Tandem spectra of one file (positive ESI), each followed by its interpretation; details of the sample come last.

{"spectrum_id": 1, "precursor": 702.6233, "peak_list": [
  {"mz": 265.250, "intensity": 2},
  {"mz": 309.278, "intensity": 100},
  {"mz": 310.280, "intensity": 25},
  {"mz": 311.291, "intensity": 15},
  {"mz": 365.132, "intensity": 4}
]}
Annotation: Ion formula probably C41H84NO7+. (p = 0.55). It comes off at 11.6 min.
Peak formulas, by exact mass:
- 309.278: C20H37O2+

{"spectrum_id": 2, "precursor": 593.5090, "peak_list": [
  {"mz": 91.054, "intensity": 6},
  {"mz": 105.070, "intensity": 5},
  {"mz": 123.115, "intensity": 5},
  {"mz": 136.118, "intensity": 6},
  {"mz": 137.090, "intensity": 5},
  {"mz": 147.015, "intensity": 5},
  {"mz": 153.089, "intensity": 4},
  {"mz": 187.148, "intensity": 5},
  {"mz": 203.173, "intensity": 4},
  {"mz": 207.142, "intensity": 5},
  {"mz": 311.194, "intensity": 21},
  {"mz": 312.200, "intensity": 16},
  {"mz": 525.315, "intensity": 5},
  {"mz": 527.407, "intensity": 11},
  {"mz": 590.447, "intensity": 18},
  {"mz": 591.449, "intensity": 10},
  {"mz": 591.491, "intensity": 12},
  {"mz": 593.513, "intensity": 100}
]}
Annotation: Ion formula probably C35H70NaO5+. This ion alone may not settle the call. It comes off at 11.5 min.

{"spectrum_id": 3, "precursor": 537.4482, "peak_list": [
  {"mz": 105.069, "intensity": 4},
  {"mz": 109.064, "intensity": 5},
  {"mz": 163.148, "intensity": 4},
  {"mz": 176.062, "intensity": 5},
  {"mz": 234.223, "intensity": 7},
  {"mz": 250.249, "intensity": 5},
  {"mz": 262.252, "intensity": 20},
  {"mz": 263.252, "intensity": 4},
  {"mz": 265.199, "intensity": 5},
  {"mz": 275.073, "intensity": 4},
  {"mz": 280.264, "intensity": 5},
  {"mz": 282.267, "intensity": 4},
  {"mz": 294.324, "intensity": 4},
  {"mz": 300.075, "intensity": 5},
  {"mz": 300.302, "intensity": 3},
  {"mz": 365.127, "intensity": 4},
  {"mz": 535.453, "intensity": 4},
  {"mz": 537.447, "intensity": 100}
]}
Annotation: Ion formula probably C31H62NaO5+. This ion alone may not settle the call. It comes off at 11.7 min.

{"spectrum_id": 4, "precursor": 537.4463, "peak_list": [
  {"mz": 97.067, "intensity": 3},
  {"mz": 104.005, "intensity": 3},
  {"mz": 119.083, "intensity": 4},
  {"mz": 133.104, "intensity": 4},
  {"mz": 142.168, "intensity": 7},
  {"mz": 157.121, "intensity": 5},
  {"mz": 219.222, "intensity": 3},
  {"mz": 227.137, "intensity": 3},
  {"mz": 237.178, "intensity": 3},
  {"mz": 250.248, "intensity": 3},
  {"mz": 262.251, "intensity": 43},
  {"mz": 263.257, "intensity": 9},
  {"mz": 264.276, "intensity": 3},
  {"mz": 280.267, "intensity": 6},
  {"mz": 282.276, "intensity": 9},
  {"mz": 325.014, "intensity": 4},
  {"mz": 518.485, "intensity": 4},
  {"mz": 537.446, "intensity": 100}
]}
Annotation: The ion is C31H62NaO5+. This ion alone may not settle the call. It comes off at 11.7 min.

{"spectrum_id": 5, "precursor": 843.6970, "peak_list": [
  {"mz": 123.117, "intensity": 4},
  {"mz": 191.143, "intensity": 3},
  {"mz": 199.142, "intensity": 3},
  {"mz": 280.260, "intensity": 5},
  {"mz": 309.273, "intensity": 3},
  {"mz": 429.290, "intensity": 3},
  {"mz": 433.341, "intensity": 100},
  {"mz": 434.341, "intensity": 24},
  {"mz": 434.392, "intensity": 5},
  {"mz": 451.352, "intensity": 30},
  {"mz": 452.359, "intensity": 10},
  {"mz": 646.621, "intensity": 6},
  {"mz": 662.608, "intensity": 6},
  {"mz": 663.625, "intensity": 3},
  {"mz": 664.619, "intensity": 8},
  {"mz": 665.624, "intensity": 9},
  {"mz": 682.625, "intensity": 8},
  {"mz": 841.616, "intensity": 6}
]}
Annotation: Ion formula probably C58H92NaO2+. (p = 0.85). It comes off at 11.8 min.
Peak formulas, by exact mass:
- 665.624: C46H81O2+ (C12H11Na lost)
- 451.352: C29H48NaO2+
- 433.341: C29H46NaO+

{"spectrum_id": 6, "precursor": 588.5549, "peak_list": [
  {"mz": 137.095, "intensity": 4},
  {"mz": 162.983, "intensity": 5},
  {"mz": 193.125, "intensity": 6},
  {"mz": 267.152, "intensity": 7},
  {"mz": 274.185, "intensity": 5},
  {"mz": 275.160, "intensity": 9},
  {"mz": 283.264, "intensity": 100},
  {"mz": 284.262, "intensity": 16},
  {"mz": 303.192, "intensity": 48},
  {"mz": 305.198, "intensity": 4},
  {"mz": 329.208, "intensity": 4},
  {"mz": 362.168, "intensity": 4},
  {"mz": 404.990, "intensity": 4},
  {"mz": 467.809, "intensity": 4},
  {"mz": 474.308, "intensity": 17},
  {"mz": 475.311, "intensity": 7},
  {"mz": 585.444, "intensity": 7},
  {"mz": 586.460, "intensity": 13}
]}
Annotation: C35H74NO5+; most likely C35H70O5 as [M+NH4]+. No structure assigned. This scan alone may not settle the call. (p = 0.83). It comes off at 11.6 min.
Peak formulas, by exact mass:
- 283.264: C18H35O2+
- 137.095: C9H13O+
Structure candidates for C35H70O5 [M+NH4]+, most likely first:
- 2-[2-(2-tridecoxyethoxy)ethoxy]ethyl hexadecanoate, CCCCCCCCCCCCCCCC(=O)OCCOCCOCCOCCCCCCCCCCCCC 0.42
- none of these 0.58

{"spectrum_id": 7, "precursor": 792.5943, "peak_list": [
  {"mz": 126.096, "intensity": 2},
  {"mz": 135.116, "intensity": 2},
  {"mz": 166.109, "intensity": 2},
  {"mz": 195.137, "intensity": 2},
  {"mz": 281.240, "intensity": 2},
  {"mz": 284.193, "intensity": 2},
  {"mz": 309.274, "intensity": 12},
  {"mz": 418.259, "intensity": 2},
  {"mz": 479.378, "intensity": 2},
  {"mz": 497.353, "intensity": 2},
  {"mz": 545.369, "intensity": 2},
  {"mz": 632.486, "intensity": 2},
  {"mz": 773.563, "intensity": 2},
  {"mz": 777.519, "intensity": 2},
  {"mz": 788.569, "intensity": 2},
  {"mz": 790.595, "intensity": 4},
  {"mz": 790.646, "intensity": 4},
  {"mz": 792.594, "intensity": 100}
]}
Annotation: The ion is C44H83NNaO9+. This ion alone may not settle the call. It comes off at 11.9 min.

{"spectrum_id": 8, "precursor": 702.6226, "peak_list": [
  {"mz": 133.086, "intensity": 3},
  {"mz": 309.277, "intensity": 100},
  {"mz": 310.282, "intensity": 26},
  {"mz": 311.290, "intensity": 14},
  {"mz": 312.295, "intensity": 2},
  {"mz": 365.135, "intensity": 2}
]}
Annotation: Ion formula probably C41H84NO7+. (p = 0.55). It comes off at 11.4 min.
Peak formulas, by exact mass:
- 309.277: C20H37O2+

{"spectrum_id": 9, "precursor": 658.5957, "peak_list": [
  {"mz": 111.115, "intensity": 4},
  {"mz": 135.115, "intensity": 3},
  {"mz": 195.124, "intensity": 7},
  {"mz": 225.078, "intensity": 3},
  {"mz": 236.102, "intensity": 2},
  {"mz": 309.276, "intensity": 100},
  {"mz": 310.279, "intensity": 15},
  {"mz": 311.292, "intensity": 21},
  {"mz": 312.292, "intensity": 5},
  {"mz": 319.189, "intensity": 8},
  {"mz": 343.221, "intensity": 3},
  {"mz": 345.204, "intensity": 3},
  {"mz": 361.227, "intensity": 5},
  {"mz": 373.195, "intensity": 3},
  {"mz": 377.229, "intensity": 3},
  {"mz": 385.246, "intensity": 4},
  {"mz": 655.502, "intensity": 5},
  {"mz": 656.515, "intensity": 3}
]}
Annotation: Ion formula probably C39H80NO6+. (p = 0.59). It comes off at 11.4 min.
Peak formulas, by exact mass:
- 309.276: C20H37O2+
Structure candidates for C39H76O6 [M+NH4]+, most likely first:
- CCCCCCCCC=CCCCCCCCC(=O)OCCOCCOCCOCCOCCCCCCCCCCCCC (in silico) 0.15
- none of these 0.85

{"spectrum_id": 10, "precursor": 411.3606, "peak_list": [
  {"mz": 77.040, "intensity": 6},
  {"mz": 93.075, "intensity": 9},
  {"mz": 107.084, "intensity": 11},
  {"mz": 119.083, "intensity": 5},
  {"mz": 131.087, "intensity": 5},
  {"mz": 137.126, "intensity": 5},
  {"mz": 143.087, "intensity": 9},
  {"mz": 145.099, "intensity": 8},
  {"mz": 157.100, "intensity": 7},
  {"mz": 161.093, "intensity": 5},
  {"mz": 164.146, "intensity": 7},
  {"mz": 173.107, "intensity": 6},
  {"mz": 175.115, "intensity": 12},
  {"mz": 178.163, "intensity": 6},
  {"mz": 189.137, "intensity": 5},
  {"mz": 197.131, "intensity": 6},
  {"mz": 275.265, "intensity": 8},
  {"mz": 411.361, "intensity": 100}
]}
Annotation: The ion is C29H47O+. This scan alone may not settle the call. It comes off at 11.7 min.

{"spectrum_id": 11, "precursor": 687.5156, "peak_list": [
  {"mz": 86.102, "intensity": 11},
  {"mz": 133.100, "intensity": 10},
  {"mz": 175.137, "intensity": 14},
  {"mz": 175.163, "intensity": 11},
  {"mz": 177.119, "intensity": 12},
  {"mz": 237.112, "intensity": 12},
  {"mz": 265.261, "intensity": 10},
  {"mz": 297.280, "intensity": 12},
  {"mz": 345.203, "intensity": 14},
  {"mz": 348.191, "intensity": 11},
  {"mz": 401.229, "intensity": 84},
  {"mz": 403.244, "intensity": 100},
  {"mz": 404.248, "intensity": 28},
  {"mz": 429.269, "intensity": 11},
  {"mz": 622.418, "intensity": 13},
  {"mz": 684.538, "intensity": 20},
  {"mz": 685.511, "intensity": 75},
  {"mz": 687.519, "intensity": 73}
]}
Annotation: Low-mass fragments fit 133.100 C10H13+. No confident formula. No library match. It comes off at 11.9 min.

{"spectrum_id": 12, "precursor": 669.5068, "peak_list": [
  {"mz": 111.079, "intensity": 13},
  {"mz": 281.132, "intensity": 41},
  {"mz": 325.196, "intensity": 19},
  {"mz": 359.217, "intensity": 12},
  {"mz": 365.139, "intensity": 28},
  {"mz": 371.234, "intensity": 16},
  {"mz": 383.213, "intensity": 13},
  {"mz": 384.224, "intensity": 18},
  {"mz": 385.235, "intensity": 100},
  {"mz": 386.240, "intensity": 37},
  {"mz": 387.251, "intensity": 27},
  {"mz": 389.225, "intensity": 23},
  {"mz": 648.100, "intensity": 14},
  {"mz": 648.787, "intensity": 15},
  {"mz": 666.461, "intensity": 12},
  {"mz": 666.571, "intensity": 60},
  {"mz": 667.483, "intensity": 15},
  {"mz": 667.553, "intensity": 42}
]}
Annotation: Ion formula probably C42H69O6+. This scan alone may not settle the call. It comes off at 11.9 min.

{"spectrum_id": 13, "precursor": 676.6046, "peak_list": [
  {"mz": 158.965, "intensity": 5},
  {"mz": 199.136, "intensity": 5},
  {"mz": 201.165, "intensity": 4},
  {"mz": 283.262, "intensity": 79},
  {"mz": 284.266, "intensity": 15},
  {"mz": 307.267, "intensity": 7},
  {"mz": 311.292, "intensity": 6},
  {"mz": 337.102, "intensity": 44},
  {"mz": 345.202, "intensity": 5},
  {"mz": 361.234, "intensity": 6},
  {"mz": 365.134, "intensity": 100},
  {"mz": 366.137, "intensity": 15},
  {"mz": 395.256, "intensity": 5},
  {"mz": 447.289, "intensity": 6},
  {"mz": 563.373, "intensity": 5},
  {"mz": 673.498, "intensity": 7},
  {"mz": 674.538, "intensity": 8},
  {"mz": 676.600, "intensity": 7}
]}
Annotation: Ion formula probably C39H82NO7+. It comes off at 12.1 min.

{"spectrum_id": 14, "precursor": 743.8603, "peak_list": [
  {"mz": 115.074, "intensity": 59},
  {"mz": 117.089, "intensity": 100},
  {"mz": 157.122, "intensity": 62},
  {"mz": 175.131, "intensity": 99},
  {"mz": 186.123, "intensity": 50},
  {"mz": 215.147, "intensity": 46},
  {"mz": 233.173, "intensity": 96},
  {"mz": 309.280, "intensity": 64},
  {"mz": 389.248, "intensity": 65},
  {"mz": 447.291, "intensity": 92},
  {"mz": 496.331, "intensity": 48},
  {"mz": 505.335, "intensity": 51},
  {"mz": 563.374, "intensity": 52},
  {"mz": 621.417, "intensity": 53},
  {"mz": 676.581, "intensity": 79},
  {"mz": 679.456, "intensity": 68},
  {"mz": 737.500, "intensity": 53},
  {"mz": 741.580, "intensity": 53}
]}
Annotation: Low-mass fragments fit 157.122 C9H17O2+. No confident formula. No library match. It comes off at 11.7 min.

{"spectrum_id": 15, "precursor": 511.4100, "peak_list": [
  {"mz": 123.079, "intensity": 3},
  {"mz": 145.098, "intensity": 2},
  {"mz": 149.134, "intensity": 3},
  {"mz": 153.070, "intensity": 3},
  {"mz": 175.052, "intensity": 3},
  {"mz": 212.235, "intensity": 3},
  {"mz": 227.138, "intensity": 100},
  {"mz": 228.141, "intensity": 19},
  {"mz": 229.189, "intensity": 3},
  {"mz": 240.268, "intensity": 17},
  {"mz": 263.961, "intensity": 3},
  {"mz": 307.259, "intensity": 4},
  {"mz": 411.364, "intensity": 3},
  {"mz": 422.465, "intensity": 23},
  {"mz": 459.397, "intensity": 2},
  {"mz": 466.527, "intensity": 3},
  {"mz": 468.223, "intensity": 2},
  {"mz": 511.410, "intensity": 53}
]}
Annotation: Formula candidates: C29H55N2O5+, score 0.13. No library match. It comes off at 11.8 min.

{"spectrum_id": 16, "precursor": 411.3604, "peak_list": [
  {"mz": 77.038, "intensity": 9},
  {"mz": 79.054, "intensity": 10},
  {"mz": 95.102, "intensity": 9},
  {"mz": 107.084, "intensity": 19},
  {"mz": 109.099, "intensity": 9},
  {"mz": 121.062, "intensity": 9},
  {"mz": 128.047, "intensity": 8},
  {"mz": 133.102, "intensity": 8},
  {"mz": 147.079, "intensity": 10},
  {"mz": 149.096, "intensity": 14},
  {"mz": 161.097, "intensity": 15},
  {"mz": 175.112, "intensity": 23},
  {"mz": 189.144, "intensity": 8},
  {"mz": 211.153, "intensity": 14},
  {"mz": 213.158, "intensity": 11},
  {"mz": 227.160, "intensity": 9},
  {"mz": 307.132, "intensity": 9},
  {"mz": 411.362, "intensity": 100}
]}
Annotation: Ion formula probably C29H47O+. This scan alone may not settle the call. It comes off at 11.7 min.

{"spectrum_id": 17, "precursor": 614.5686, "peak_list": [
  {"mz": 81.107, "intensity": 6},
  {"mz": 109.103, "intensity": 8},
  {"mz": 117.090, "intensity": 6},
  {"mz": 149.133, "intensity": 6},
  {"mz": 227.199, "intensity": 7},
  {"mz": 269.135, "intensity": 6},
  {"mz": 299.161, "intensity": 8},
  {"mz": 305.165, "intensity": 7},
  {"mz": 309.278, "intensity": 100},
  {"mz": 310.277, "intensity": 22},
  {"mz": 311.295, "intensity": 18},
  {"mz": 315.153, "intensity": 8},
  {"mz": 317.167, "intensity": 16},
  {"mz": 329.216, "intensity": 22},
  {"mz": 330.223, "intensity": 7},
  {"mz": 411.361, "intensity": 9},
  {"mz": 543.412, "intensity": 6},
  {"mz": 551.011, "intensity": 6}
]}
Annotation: Ion formula probably C37H76NO5+. (p = 0.54). It comes off at 11.8 min.
Peak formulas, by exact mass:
- 309.278: C20H37O2+
- 227.199: C14H27O2+
- 149.133: C11H17+
- 117.090: C6H13O2+

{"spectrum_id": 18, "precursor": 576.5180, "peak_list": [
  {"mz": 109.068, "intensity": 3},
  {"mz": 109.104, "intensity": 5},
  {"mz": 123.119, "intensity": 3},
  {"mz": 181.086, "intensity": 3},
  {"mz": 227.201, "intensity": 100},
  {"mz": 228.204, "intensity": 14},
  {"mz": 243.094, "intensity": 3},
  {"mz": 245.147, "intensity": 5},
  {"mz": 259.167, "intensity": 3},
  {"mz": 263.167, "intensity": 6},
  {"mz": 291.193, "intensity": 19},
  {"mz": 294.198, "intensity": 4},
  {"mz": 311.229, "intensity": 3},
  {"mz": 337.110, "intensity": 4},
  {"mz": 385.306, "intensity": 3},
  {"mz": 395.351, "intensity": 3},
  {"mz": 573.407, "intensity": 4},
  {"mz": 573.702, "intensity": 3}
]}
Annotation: C33H70NO6+; most likely C33H66O6 as [M+NH4]+. No structure assigned. Class: Fatty Acyls. (p = 0.87). It comes off at 11.6 min.
Peak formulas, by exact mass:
- 227.201: C14H27O2+
Structure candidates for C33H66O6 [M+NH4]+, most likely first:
- 2-[2-[2-(2-tridecoxyethoxy)ethoxy]ethoxy]ethyl dodecanoate, CCCCCCCCCCCCCOCCOCCOCCOCCOC(=O)CCCCCCCCCCC 0.51
- none of these 0.49

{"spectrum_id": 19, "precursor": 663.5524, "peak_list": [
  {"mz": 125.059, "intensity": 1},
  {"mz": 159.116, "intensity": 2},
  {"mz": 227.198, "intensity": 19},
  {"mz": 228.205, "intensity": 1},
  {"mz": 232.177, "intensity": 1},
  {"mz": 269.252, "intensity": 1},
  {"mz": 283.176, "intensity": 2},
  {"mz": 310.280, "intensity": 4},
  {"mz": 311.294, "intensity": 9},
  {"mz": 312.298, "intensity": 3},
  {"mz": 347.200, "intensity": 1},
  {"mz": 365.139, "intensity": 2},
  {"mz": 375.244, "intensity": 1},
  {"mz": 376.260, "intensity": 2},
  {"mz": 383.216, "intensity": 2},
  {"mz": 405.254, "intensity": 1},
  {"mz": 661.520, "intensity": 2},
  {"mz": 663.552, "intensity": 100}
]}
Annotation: Ion formula probably C41H75O6+. It comes off at 11.7 min.

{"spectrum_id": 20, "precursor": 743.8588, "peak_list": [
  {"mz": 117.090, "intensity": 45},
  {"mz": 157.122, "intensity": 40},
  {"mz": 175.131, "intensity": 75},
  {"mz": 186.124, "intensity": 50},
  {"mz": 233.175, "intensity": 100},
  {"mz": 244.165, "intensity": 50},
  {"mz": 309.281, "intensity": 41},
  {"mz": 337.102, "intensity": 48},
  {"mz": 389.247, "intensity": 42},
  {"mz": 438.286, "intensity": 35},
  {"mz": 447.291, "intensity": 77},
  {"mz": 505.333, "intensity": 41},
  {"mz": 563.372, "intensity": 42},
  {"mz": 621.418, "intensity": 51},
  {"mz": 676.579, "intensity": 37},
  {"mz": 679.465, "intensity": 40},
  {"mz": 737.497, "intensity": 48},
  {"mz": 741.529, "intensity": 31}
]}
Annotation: Low-mass fragments fit 157.122 C9H17O2+. No confident formula. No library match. It comes off at 11.8 min.

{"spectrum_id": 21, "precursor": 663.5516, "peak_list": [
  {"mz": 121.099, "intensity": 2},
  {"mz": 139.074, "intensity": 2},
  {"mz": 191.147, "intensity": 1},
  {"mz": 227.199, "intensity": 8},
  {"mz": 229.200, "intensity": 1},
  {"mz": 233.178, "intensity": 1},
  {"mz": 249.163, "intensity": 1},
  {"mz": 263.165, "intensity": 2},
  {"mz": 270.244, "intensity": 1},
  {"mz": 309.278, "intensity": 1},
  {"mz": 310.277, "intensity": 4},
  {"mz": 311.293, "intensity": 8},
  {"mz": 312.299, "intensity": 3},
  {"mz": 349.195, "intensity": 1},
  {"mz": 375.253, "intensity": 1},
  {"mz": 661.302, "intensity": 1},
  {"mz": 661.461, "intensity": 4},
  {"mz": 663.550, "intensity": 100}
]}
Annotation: Ion formula probably C41H75O6+. This scan alone may not settle the call. It comes off at 11.7 min.

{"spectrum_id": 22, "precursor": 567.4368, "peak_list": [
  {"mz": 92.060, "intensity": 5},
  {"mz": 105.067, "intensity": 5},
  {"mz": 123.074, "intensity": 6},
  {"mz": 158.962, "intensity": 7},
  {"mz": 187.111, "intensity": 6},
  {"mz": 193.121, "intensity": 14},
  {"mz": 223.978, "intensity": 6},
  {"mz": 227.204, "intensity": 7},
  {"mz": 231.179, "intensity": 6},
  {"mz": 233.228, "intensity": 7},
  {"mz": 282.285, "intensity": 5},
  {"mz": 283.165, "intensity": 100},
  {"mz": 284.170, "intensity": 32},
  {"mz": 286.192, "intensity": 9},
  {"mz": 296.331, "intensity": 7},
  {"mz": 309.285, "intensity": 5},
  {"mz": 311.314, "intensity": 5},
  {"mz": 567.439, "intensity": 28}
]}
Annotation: Ion formula probably C37H59O4+. This scan alone may not settle the call. Much of the strong signal is not assigned to this ion. It comes off at 11.8 min.

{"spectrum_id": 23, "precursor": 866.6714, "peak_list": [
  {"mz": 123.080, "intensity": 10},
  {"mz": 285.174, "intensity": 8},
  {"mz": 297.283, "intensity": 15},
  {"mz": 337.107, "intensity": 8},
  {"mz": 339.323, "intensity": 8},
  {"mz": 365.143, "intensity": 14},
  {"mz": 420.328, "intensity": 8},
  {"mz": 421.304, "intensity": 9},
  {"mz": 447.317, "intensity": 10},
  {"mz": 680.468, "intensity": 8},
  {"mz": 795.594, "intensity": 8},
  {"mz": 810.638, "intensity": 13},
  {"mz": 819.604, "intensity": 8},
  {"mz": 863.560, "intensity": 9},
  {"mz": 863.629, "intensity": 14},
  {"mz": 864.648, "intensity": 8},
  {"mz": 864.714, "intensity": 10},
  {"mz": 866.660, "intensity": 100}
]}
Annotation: Ion formula probably C48H93NNaO10+. This ion alone may not settle the call. It comes off at 11.4 min.

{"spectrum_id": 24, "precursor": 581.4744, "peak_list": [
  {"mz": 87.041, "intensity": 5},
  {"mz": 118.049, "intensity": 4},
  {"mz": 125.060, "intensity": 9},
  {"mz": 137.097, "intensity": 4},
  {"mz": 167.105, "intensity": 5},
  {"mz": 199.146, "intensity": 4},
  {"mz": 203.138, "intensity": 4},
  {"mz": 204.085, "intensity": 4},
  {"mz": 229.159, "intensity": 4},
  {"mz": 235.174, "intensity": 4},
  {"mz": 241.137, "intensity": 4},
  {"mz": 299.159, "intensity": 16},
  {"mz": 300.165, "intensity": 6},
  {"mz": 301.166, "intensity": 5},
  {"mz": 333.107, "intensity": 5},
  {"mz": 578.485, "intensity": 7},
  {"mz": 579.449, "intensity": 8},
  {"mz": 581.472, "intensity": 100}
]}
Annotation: Ion formula probably C33H66NaO6+. This ion alone may not settle the call. It comes off at 11.5 min.

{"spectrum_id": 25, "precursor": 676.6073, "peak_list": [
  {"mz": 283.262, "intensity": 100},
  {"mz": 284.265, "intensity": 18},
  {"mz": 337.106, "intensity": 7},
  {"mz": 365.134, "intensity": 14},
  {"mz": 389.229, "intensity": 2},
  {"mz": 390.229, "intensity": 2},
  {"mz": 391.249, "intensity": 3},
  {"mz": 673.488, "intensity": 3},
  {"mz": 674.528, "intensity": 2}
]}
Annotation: [M+NH4]+ of C39H78O7; probably CCCCCCCCCCCCCCCC(=O)OCCOCCOCCOCCOCCOCCCCCCCCCCCCC or a near isomer. (p = 0.71). It comes off at 11.5 min.
Peak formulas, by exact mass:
- 283.262: C18H35O2+
Structure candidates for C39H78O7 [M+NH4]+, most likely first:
- CCCCCCCCCCCCCCCC(=O)OCCOCCOCCOCCOCCOCCCCCCCCCCCCC 0.71
- none of these 0.29

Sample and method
Species: Homo sapiens
Instrument: maXis
Study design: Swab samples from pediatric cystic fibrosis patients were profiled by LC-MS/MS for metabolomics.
Method: maXis LC-MS/MS
Clinical group: pediatric cystic fibrosis
Title: Pediatric CF samples
Keywords: Cystic fibrosis, pediatric
Repository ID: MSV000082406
